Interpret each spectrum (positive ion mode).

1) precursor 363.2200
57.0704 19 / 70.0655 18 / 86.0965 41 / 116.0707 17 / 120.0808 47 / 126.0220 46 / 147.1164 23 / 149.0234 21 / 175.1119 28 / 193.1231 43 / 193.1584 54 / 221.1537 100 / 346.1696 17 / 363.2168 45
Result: Small ions: 120.0808 C8H10N+, 116.0707 C5H10NO2+, 86.0965 C5H12N+, 70.0655 C4H8N+, 57.0704 C4H9+. Often a marker: 120.0808 (phenylalanine immonium), 86.0965 (leucine or isoleucine immonium), 70.0655 (proline immonium); isomers are possible. Formula: undetermined. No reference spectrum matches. Retention time: 156 s.

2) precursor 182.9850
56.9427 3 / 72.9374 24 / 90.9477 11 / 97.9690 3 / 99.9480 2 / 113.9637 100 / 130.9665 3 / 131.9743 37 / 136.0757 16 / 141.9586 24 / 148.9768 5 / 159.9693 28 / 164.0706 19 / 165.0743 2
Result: Reads as inorganic or metal-containing ion. Retention time: 156 s.

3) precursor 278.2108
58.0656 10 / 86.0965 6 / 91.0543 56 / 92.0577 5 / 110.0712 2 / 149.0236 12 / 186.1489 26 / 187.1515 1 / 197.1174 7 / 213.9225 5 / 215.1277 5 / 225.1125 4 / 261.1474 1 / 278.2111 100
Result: C17H28NO2+; most likely C17H28NO2 as [M]+. No structure assigned. Retention time: 153 s.
Fragment ions: m/z 58.0656 C3H8N+ | m/z 86.0965 C5H12N+ | m/z 91.0543 C7H7+ | m/z 186.1489 C10H20NO2+ (loss of C7H8) | m/z 278.2111 C17H28NO2+ precursor
Ranked candidates for C17H28NO2 [M]+: C[N+](C)(CCCCCCCC(=O)O)Cc1ccccc1 (in silico): 24% | not listed: 76%

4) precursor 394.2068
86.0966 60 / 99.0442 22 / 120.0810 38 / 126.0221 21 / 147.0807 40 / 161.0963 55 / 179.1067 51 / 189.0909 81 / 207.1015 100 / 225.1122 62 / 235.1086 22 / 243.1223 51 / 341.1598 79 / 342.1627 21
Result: Small ions: 120.0810 C8H10N+, 86.0966 C5H12N+. Often a marker: 120.0810 (phenylalanine immonium), 86.0966 (leucine or isoleucine immonium); isomers are possible. Formula: undetermined. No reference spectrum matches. Retention time: 149 s.

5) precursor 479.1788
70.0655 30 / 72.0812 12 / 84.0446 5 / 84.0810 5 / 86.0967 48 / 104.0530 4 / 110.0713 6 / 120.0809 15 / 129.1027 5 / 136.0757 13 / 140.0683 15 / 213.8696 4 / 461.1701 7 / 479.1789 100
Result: Best ion formula, uncertain: C24H28N2NaO7+. This ion alone may not settle the call. Retention time: 146 s.
Fragment ions: m/z 70.0655 C4H8N+ | m/z 72.0812 C4H10N+ | m/z 84.0446 C4H6NO+ | m/z 84.0810 C5H10N+ | m/z 86.0967 C5H12N+ | m/z 120.0809 C8H10N+ | m/z 129.1027 C6H13N2O+ | m/z 136.0757 C8H10NO+ | m/z 140.0683 C5H11NNaO2+ | m/z 461.1701 C24H26N2NaO6+ (loss of H2O) | m/z 479.1789 C24H28N2NaO7+ precursor

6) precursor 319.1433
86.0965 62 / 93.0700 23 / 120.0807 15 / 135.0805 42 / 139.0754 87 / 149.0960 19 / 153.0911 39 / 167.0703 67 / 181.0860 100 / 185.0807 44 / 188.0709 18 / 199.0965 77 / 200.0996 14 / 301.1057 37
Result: Small ions: 120.0807 C8H10N+, 93.0700 C7H9+, 86.0965 C5H12N+. Often a marker: 86.0965 (leucine or isoleucine immonium); isomers are possible. Formula: undetermined. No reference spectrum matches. Retention time: 140 s.

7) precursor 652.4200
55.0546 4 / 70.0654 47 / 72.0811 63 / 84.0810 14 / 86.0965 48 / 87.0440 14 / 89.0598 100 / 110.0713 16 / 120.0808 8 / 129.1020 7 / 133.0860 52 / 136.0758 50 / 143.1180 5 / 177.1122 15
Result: Small ions: 120.0808 C8H10N+, 89.0598 C4H9O2+, 87.0440 C4H7O2+, 86.0965 C5H12N+, 84.0810 C5H10N+, 72.0811 C4H10N+, 70.0654 C4H8N+. Often a marker: 89.0598 (polyethylene glycol unit), 86.0965 (leucine or isoleucine immonium), 70.0654 (proline immonium); isomers are possible. Formula: undetermined. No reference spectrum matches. Retention time: 155 s.

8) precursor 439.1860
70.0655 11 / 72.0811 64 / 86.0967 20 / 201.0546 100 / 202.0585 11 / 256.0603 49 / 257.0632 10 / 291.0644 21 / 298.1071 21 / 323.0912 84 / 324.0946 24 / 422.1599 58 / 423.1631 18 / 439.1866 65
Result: C24H27N2O6+; most likely C24H26N2O6 as [M+H]+. No structure assigned. Retention time: 146 s.
Fragment ions: m/z 70.0655 C4H8N+ | m/z 72.0811 C4H10N+ | m/z 86.0967 C5H12N+ | m/z 201.0546 C12H9O3+ | m/z 256.0603 C14H10NO4+ | m/z 291.0644 C18H11O4+ | m/z 298.1071 C17H16NO4+ | m/z 323.0912 C19H15O5+ | m/z 422.1599 C24H24NO6+ (loss of NH3) | m/z 439.1866 C24H27N2O6+ precursor

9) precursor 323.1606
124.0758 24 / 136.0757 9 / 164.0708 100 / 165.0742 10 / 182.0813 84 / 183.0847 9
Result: Best ion formula, uncertain: C16H23N2O5+. Retention time: 139 s.
Fragment ions: m/z 124.0758 C7H10NO+ | m/z 136.0757 C8H10NO+ | m/z 164.0708 C9H10NO2+ | m/z 182.0813 C9H12NO3+

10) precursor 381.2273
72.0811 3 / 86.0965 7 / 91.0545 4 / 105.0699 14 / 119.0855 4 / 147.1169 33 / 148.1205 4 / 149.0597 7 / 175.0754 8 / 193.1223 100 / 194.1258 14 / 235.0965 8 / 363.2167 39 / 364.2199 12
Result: Best ion formula, uncertain: C21H33O6+. This ion alone may not settle the call. Retention time: 154 s.
Fragment ions: m/z 105.0699 C8H9+ | m/z 119.0855 C9H11+ | m/z 147.1169 C11H15+ | m/z 149.0597 C9H9O2+ | m/z 175.0754 C11H11O2+ | m/z 193.1223 C12H17O2+ | m/z 235.0965 C13H15O4+ | m/z 363.2167 C21H31O5+ (loss of H2O)

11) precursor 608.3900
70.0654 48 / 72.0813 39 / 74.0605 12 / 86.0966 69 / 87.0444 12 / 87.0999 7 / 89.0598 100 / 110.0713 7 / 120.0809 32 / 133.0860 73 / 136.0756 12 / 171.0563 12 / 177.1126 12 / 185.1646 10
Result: Best ion formula, uncertain: C26H58NO14+. Retention time: 152 s.
Fragment ions: m/z 87.0444 C4H7O2+ | m/z 89.0598 C4H9O2+ | m/z 133.0860 C6H13O3+ | m/z 177.1126 C8H17O4+

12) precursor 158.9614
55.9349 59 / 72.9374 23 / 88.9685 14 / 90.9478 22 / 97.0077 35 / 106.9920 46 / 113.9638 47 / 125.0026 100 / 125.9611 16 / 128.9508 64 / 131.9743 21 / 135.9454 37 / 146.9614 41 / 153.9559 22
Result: Reads as inorganic or metal-containing ion. Retention time: 142 s.

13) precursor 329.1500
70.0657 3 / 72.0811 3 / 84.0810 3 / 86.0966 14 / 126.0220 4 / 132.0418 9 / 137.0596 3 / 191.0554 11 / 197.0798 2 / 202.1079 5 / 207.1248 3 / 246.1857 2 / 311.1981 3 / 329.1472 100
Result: Best ion formula, uncertain: C16H22N2NaO4+. This ion alone may not settle the call. Retention time: 154 s.
Fragment ions: m/z 70.0657 C4H8N+ | m/z 72.0811 C4H10N+ | m/z 84.0810 C5H10N+ | m/z 86.0966 C5H12N+ | m/z 132.0418 C6H7NNaO+ | m/z 137.0596 C8H9O2+ | m/z 202.1079 C9H16NO4+ | m/z 329.1472 C16H22N2NaO4+ precursor

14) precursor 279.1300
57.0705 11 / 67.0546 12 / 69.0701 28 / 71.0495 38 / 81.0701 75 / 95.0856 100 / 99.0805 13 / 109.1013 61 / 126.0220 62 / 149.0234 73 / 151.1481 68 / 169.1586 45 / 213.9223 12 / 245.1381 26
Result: Small ions: 109.1013 C8H13+, 95.0856 C7H11+, 81.0701 C6H9+, 69.0701 C5H9+, 67.0546 C5H7+, 57.0705 C4H9+. Formula: undetermined. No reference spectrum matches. Retention time: 140 s.

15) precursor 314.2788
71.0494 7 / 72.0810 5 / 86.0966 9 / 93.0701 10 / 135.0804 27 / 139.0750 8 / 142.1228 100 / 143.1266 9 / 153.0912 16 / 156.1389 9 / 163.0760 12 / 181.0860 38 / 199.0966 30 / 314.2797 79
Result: Small ions: 93.0701 C7H9+, 86.0966 C5H12N+, 72.0810 C4H10N+. Formula: undetermined. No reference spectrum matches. Retention time: 148 s.

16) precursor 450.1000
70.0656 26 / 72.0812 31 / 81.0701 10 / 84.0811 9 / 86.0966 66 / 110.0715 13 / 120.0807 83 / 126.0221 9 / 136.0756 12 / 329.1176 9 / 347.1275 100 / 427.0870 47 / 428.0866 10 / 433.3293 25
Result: Small ions: 120.0807 C8H10N+, 86.0966 C5H12N+, 84.0811 C5H10N+, 81.0701 C6H9+, 72.0812 C4H10N+, 70.0656 C4H8N+. Often a marker: 120.0807 (phenylalanine immonium), 86.0966 (leucine or isoleucine immonium), 70.0656 (proline immonium); isomers are possible. Formula: undetermined. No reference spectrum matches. Retention time: 157 s.

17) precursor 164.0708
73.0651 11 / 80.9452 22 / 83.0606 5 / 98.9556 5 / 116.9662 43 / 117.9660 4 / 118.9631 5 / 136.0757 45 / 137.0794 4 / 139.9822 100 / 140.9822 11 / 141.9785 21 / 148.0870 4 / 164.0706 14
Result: Best ion formula, uncertain: C9H10NO2+. A better scan would help confirm this. Some main peaks are unassigned, so the spectrum may be mixed. Retention time: 141 s.

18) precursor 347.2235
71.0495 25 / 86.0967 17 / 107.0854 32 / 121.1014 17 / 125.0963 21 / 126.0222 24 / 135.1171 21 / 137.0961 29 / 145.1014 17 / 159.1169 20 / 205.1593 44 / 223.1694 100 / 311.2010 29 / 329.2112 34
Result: Losses from the precursor: H2O to 329.2112, 2 H2O to 311.2010. Small ions: 159.1169 C12H15+, 145.1014 C11H13+, 135.1171 C10H15+, 121.1014 C9H13+, 107.0854 C8H11+, 86.0967 C5H12N+. Often a marker: 86.0967 (leucine or isoleucine immonium); isomers are possible. Formula: undetermined. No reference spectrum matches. Retention time: 144 s.

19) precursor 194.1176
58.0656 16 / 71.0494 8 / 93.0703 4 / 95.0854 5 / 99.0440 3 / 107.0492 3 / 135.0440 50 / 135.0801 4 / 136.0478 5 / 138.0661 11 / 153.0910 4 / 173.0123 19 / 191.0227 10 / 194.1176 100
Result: C11H16NO2+; most likely C11H15NO2 as [M+H]+. No structure assigned. Retention time: 150 s.
Fragment ions: m/z 58.0656 C3H8N+ | m/z 71.0494 C4H7O+ | m/z 93.0703 C7H9+ | m/z 95.0854 C7H11+ (loss of C4H5NO2) | m/z 99.0440 C5H7O2+ (loss of C6H9N) | m/z 107.0492 C7H7O+ (loss of C4H9NO) | m/z 135.0440 C8H7O2+ (loss of C3H9N) | m/z 135.0801 C9H11O+ (loss of C2H5NO) | m/z 153.0910 C9H13O2+ (loss of C2H3N) | m/z 194.1176 C11H16NO2+ precursor

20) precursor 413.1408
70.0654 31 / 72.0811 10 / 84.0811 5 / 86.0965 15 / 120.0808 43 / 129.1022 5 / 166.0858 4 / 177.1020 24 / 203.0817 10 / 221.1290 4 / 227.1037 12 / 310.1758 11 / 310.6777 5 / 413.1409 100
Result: Small ions: 120.0808 C8H10N+, 86.0965 C5H12N+, 84.0811 C5H10N+, 72.0811 C4H10N+, 70.0654 C4H8N+. Often a marker: 120.0808 (phenylalanine immonium), 86.0965 (leucine or isoleucine immonium), 70.0654 (proline immonium); isomers are possible. Ranked ion formulas (unconfirmed): C14H25N2O12+ 0.34. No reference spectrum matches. Retention time: 155 s.

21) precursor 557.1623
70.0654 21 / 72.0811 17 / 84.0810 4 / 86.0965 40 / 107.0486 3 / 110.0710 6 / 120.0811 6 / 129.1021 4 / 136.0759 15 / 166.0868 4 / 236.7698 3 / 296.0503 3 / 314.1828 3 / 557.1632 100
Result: Small ions: 120.0811 C8H10N+, 86.0965 C5H12N+, 84.0810 C5H10N+, 72.0811 C4H10N+, 70.0654 C4H8N+. Often a marker: 120.0811 (phenylalanine immonium), 86.0965 (leucine or isoleucine immonium), 70.0654 (proline immonium); isomers are possible. Ranked ion formulas (unconfirmed): C23H29N2O14+ 0.11. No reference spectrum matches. Retention time: 148 s.

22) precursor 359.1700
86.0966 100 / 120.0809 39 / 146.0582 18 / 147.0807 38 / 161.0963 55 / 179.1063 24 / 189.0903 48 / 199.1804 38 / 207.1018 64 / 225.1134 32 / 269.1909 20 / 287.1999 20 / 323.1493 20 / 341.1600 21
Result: Losses from the precursor: H2O to 341.1600, 2 H2O to 323.1493, C6H12O6 to 179.1063. Small ions: 120.0809 C8H10N+, 86.0966 C5H12N+. Often a marker: 120.0809 (phenylalanine immonium), 86.0966 (leucine or isoleucine immonium); isomers are possible. Ranked ion formulas (unconfirmed): C18H23N4O4+ 0.24. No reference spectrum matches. Retention time: 149 s.

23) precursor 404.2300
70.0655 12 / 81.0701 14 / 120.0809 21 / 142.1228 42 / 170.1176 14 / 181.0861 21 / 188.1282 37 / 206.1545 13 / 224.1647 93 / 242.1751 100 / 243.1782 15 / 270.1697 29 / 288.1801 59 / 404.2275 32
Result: C19H34NO8+; most likely C19H33NO8 as [M+H]+. No structure assigned. Retention time: 142 s.
Fragment ions: m/z 70.0655 C4H8N+ | m/z 81.0701 C6H9+ | m/z 120.0809 C8H10N+ | m/z 142.1228 C8H16NO+ | m/z 170.1176 C9H16NO2+ | m/z 181.0861 C10H13O3+ | m/z 188.1282 C9H18NO3+ | m/z 206.1545 C13H20NO+ | m/z 224.1647 C13H22NO2+ | m/z 242.1751 C13H24NO3+ | m/z 270.1697 C14H24NO4+ | m/z 288.1801 C14H26NO5+ | m/z 404.2275 C19H34NO8+ precursor

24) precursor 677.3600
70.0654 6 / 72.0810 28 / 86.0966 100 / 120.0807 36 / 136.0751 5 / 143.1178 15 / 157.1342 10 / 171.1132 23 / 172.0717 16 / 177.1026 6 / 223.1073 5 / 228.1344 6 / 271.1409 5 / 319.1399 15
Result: Small ions: 120.0807 C8H10N+, 86.0966 C5H12N+, 72.0810 C4H10N+, 70.0654 C4H8N+. Often a marker: 120.0807 (phenylalanine immonium), 86.0966 (leucine or isoleucine immonium); isomers are possible. Formula: undetermined. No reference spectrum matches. Retention time: 144 s.

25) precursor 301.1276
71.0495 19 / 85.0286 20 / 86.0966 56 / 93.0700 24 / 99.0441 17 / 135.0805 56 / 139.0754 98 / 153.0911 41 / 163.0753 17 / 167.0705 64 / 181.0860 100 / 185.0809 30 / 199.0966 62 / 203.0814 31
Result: Losses from the precursor: C6H10O5 to 139.0754. Small ions: 93.0700 C7H9+, 86.0966 C5H12N+, 85.0286 C4H5O2+. Often a marker: 86.0966 (leucine or isoleucine immonium); isomers are possible. Formula: undetermined. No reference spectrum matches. Retention time: 138 s.

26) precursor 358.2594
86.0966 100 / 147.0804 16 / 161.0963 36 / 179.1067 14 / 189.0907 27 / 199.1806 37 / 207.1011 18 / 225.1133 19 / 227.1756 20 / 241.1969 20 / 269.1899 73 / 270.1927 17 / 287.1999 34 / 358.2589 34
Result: Small ions: 86.0966 C5H12N+. Often a marker: 86.0966 (leucine or isoleucine immonium); isomers are possible. Formula: undetermined. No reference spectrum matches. Retention time: 155 s.

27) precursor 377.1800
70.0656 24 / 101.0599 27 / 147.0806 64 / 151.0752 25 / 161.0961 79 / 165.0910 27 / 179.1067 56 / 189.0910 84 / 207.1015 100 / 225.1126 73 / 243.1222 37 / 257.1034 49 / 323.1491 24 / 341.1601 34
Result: The ion at 189.0910 would be the monomer if this is a proton-bound dimer. Losses from the precursor: 2 H2O to 341.1601, 3 H2O to 323.1491. Small ions: 70.0656 C4H8N+. Often a marker: 70.0656 (proline immonium); isomers are possible. Formula: undetermined. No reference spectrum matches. Retention time: 148 s.

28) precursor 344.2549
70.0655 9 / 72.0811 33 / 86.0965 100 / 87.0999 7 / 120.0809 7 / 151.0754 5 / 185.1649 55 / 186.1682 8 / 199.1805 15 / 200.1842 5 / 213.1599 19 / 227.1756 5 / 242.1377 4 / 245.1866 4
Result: [M+H]+ of C17H33N3O4; a weak lead is Val-Leu-Ile, CCC(C)C(NC(=O)C(CC(C)C)NC(=O)C(N)C(C)C)C(=O)O or something close to it. Likely class: Polypeptides. Retention time: 137 s.
Fragment ions: m/z 70.0655 C4H8N+ | m/z 72.0811 C4H10N+ | m/z 86.0965 C5H12N+ | m/z 120.0809 C8H10N+ | m/z 151.0754 C9H11O2+ | m/z 185.1649 C10H21N2O+ | m/z 199.1805 C11H23N2O+ | m/z 213.1599 C11H21N2O2+ | m/z 227.1756 C12H23N2O2+ | m/z 245.1866 C12H25N2O3+ (loss of C5H9NO)
Ranked candidates for C17H33N3O4 [M+H]+: Val-Ile-Ile, CCC(C)C(NC(=O)C(NC(=O)C(N)C(C)C)C(C)CC)C(=O)O: 6% | Val-Ile-Leu, CCC(C)C(NC(=O)C(N)C(C)C)C(=O)NC(CC(C)C)C(=O)O: 4% | Val-Leu-Ile, CCC(C)C(NC(=O)C(CC(C)C)NC(=O)C(N)C(C)C)C(=O)O: 3% | not listed: 87%

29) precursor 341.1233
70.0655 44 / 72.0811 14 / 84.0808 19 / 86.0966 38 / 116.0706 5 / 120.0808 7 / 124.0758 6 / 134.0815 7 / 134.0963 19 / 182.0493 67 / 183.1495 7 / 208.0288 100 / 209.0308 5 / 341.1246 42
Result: Small ions: 134.0963 C9H12N+, 134.0815 C5H12NO3+, 120.0808 C8H10N+, 86.0966 C5H12N+, 84.0808 C5H10N+, 72.0811 C4H10N+, 70.0655 C4H8N+. Often a marker: 86.0966 (leucine or isoleucine immonium), 84.0808 (lysine or pipecolate immonium), 70.0655 (proline immonium); isomers are possible. Formula: undetermined. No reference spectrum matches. Retention time: 141 s.

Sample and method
Sample origin: Mus musculus
MS platform: Q Exactive
Preparation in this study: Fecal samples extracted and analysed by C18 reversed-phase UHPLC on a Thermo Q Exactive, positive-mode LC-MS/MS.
Sample metadata: medium: high-fat diet; method: C18 RP UHPLC, Q Exactive, positive mode; latitude and longitude as deposited: 42.06 N, 87.67 W; strain: C57BL/6N; material: feces; treatment: sleep disruption; time: before sleep disruption
Project: ONR MouseStudy
Repository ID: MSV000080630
